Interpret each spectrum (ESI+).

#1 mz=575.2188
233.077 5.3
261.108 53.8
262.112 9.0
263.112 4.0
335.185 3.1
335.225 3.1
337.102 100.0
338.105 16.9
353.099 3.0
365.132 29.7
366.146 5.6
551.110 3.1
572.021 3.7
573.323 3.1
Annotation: Ion formula probably C31H36NaO9+. Eluted at 313 s.
Peak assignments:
233.077 C11H14NaO4+
261.108 C13H18NaO4+
337.102 C18H18NaO5+
365.132 C20H22NaO5+

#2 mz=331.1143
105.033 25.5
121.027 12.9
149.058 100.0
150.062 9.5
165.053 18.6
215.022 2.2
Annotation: Likely formula C18H18O6 ([M+H]+, ion C18H19O6+). Much of the strong signal is not assigned to this ion. Eluted at 316 s.

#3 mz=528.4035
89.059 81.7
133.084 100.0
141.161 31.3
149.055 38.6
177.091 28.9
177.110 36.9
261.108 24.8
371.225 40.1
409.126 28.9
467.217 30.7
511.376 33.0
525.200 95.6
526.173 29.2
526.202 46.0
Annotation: Mass differences fit NH3 to 511.376. Fragments with one fitting formula: 89.059 C4H9O2+. No formula scored well. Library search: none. Eluted at 383 s.

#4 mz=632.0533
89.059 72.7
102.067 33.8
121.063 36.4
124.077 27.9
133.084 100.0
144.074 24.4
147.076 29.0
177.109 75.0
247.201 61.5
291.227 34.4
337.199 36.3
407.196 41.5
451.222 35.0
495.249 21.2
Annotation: Fragments with one fitting formula: 89.059 C4H9O2+. No formula scored well. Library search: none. Eluted at 411 s.

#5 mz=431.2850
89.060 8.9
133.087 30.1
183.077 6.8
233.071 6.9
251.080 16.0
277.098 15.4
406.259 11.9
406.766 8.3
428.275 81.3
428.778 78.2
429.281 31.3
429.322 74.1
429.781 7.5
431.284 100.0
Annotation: Fragments with one fitting formula: 89.060 C4H9O2+. No formula scored well. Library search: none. Eluted at 436 s.

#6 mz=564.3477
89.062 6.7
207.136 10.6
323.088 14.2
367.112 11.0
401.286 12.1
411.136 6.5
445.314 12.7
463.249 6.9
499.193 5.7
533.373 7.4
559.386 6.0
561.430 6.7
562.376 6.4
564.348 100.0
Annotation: No formula scored well. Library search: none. Eluted at 507 s.

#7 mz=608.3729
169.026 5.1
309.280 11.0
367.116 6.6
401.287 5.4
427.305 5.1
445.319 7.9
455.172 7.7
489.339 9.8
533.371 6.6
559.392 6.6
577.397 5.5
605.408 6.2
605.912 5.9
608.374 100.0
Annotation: No formula scored well. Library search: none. Eluted at 507 s.

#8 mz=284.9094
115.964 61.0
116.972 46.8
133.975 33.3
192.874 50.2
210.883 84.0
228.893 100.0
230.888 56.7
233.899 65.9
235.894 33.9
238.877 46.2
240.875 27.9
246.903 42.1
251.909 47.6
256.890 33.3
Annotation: Likely inorganic or metal-containing ion. Eluted at 708 s.

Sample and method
Organism: Homo sapiens
Mass spectrometer: maXis
Preparation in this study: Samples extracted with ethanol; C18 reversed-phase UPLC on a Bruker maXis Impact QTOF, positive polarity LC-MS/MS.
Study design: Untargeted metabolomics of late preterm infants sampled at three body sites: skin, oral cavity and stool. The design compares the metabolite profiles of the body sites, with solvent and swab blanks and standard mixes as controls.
Material: skin swab
Clinical group: healthy late preterm infant
Method: C18 RP-UPLC maXis Impact positive mode
Keywords: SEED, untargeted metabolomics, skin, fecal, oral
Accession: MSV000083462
